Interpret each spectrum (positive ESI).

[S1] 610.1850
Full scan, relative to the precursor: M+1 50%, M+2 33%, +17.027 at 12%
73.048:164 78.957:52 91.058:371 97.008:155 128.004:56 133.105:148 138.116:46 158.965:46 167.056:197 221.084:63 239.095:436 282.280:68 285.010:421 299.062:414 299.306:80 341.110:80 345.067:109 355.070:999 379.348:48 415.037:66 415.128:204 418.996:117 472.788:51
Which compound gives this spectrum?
Likely siloxane background ion. Confidence 0.95. Retention time: 20.8 min. CE 27.5.

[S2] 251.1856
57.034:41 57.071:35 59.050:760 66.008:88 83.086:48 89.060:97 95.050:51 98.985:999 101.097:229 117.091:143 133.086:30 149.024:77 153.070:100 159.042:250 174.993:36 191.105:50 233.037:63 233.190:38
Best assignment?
C12H27O5+; most likely C12H26O5 as [M+H]+. No structure assigned. The spectrum may be mixed. Retention time: 20.8 min. CE 27.5.

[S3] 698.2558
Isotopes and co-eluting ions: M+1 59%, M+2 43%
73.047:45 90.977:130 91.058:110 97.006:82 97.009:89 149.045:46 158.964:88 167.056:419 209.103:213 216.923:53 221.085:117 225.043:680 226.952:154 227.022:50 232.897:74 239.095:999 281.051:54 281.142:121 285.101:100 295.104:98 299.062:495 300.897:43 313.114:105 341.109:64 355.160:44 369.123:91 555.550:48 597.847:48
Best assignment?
Likely siloxane background ion. Confidence 0.95. Retention time: 20.9 min. CE 27.5.

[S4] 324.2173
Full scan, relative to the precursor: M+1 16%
57.071:442[C4H9+] 62.929:130 62.983:209 66.000:575 66.002:999 69.071:189[C5H9+] 74.097:147[C4H12N+] 81.892:120 83.086:135[C6H11+] 86.054:125 89.060:898 97.006:445 101.060:450[C5H9O2+] 101.097:469[C6H13O+] 115.076:183[C6H11O2+] 120.004:156 121.123:155 133.086:280 145.123:672[C8H17O2+] 149.024:922[C8H5O3+] 168.179:138 191.072:129 229.827:118 246.803:117 251.185:125 271.025:122 324.217:169[C18H30NO4+ precursor]
Which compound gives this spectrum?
Tentative composition C18H30NO4+. Confidence 0.67. Retention time: 21.0 min. CE 27.5.

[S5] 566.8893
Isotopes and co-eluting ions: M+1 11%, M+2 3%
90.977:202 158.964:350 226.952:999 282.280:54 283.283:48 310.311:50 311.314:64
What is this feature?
Probably not a sample metabolite as such: salt cluster ion, C8O8F12Na5+. Confidence 0.82. Retention time: 20.9 min. CE 27.5.

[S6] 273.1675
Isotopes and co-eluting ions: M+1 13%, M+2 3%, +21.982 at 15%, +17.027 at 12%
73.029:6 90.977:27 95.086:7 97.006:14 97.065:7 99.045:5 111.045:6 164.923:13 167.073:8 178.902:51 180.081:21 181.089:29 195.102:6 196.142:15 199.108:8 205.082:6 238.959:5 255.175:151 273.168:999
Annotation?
Ion formula C12H26NaO5+; adduct and structure open. This ion alone may not settle the call. Retention time: 20.9 min. CE 27.5.

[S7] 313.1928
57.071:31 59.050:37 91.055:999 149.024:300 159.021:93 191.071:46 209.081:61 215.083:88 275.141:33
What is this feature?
Low-mass fragments fit 91.055 C7H7+. Ranked ion formulas (unconfirmed): C17H30O3P+, score 0.18. The spectrum may be mixed. Retention time: 20.9 min. CE 27.5.

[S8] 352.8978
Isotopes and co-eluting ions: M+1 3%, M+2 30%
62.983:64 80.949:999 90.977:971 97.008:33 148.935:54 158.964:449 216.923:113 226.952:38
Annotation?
Likely inorganic or metal-containing ion. Confidence 0.80. Retention time: 20.8 min. CE 27.5.

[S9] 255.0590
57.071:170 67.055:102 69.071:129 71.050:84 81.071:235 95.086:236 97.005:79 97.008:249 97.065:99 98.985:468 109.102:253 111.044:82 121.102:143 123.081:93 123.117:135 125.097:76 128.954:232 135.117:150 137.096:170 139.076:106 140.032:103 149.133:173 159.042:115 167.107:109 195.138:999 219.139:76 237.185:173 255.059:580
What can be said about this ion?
No annotation. The spectrum may be mixed. Retention time: 20.8 min. CE 27.5.

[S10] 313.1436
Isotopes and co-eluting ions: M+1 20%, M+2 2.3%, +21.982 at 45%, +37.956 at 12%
57.071:37 59.050:35 91.055:999[C7H7+] 149.024:280[C8H5O3+] 159.021:87 191.071:45[C11H11O3+] 209.081:57[C11H13O4+] 215.084:79 275.141:33
Best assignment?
Likely Benzyl butyl phthalate, CCCCOC(=O)c1ccccc1C(=O)OCc1ccccc1 or a close isomer (C19H20O4, [M+H]+). Likely class: Benzene and substituted derivatives. Confidence 0.83. Retention time: 20.9 min. CE 27.5.
Ranked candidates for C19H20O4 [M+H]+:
- Benzyl butyl phthalate, CCCCOC(=O)c1ccccc1C(=O)OCc1ccccc1, p=83%
- none of these, p=17%

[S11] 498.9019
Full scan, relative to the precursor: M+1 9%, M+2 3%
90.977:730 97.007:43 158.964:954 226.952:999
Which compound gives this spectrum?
Probably not a sample metabolite as such: salt cluster ion, C7H3O10F6Na6+. Confidence 0.96. Retention time: 20.9 min. CE 27.5.

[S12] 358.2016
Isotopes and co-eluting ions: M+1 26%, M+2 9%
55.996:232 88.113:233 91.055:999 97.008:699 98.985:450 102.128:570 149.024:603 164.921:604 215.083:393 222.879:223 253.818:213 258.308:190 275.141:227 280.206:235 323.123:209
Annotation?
Tentative composition C21H28NO4+. A better scan would help confirm this. Much of the strong signal is not assigned to this ion. Retention time: 20.8 min. CE 27.5.

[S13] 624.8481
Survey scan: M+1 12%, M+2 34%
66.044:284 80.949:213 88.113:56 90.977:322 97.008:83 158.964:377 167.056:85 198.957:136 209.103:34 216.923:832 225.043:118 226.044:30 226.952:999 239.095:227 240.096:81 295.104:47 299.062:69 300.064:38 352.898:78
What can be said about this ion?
Likely inorganic or metal-containing ion. Confidence 0.80. Retention time: 20.8 min. CE 27.5.

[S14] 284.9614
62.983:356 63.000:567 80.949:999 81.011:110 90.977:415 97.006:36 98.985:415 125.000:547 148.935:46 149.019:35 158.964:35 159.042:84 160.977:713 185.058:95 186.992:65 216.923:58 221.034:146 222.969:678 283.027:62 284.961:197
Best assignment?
C6H12Cl3O4P, seen as [M+H]+; assigned to Tris(2-chloroethyl) phosphate, O=P(OCCCl)(OCCCl)OCCCl. Likely class: Organic phosphoric acids and derivatives. Confidence 0.99. The spectrum may be mixed. Retention time: 20.8 min. CE 27.5.
Ranked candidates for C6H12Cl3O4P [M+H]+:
- Tris(2-chloroethyl) phosphate, O=P(OCCCl)(OCCCl)OCCCl, p=99%
- none of these, p=1%

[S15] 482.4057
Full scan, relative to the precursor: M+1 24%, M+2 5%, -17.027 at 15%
87.081:38 89.060:959 90.977:49 97.008:76 102.128:43 107.071:122[C4H11O3+] 130.087:34 133.086:999 149.118:140[C7H17O3+] 158.964:41 177.113:235 195.123:81[C8H19O5+] 218.920:39 239.149:63[C10H23O6+] 283.176:333[C12H27O7+] 441.298:48
What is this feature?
C25H56NO7+; most likely C25H52O7 as [M+NH4]+. No structure assigned. Likely class: Organooxygen compounds. Confidence 0.90. Retention time: 20.9 min. CE 27.5.
Ranked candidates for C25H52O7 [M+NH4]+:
- CCCCCCCCCCCCCOCCOCCOCCOCCOCCOCCO, p=27%
- CCCCCCCCCCCC(C)OCCOCCOCCOCCOCCOCCO (in silico), p=8%
- none of these, p=65%

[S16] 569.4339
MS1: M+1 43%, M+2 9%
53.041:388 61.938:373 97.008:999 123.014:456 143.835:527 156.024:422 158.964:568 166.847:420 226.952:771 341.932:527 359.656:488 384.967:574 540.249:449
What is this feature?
Ion formula C35H62KO3+; adduct and structure open. This ion alone may not settle the call. Much of the strong signal is not assigned to this ion. Retention time: 20.8 min. CE 27.5.

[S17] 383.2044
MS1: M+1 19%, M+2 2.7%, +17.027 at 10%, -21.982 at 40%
62.983:12 80.949:11 97.006:33 97.009:21 123.042:20[C5H8NaO2+] 184.833:10 193.085:10 220.853:9 227.235:10 248.002:12 267.120:59[C12H20NaO5+] 281.136:34[C13H22NaO5+] 307.086:10 327.142:134[C14H24NaO7+ loss of C4H8] 343.282:10 383.205:999[C18H32NaO7+ precursor]
Which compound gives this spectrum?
[M+Na]+ of C18H32O7; best candidate, uncertain: Tributyl citrate, CCCCOC(=O)CC(O)(CC(=O)OCCCC)C(=O)OCCCC. Likely class: Carboxylic acids and derivatives. Confidence 0.63. Retention time: 20.9 min. CE 27.5.
Ranked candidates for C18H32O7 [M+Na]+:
- Tributyl citrate, CCCCOC(=O)CC(O)(CC(=O)OCCCC)C(=O)OCCCC, p=63%
- tris(2-methylpropyl) 2-hydroxypropane-1,2,3-tricarboxylate, CC(C)COC(=O)CC(O)(CC(=O)OCC(C)C)C(=O)OCC(C)C, p=7%
- none of these, p=30%

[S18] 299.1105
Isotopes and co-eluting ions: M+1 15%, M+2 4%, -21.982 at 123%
53.936:17 62.983:54 73.883:19 77.067:18 81.071:33[C6H9+] 81.103:18 83.086:27[C6H11+] 85.066:20[C5H9O+] 95.086:50[C7H11+] 97.000:19 97.007:101 97.065:24[C6H9O+] 109.102:38[C8H13+] 123.042:45[C5H8NaO2+] 123.081:21[C8H11O+] 187.002:28 211.058:90[C8H12NaO5+ loss of C4H8O2] 211.131:27[C10H20NaO3+ loss of C2O4] 255.133:48 271.079:55[C10H16NaO7+ loss of C2H4] 299.110:999[C12H20NaO7+ precursor]
Which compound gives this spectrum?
Ion formula C12H20NaO7+; adduct and structure open. Likely class: Carboxylic acids and derivatives. Confidence 1.00. Retention time: 20.9 min. CE 27.5.

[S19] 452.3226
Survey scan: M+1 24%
57.071:106[C4H9+] 89.060:999[C4H9O2+] 97.006:68 97.008:71 101.097:102[C6H13O+] 107.071:206[C4H11O3+] 111.045:55[C6H7O2+] 120.004:40 133.086:759[C6H13O3+] 135.102:30 145.123:585[C8H17O2+] 145.842:32 149.023:33 149.117:165[C7H17O3+] 151.097:90[C6H15O4+] 155.071:610[C8H11O3+] 157.086:131[C8H13O3+] 163.133:792[C8H19O3+] 173.081:123[C8H13O4+] 177.112:129[C8H17O4+] 195.122:42[C8H19O5+] 217.107:298[C10H17O5+] 239.149:393[C10H23O6+] 255.160:197 261.134:93 317.197:290 332.324:33
What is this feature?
Likely Bis[2-(2-butoxyethoxy)ethyl] hexandioate, CCCCOCCOCCOC(=O)CCCCC(=O)OCCOCCOCCCC (C22H42O8, [M+NH4]+). Confidence 0.72. Retention time: 21.0 min. CE 27.5.
Ranked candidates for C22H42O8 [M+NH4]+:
- Bis[2-(2-butoxyethoxy)ethyl] hexandioate, CCCCOCCOCCOC(=O)CCCCC(=O)OCCOCCOCCCC, p=72%
- none of these, p=28%

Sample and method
Species: Homo sapiens
MS platform: Thermo Q Exactive Orbitrap
Material: Adipocyte spheroids
Treatment: adipogenic differentiation cocktail
Extract: ACN phase
Method: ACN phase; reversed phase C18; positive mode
Time: day 12
Strain: TERT-hWA
Study: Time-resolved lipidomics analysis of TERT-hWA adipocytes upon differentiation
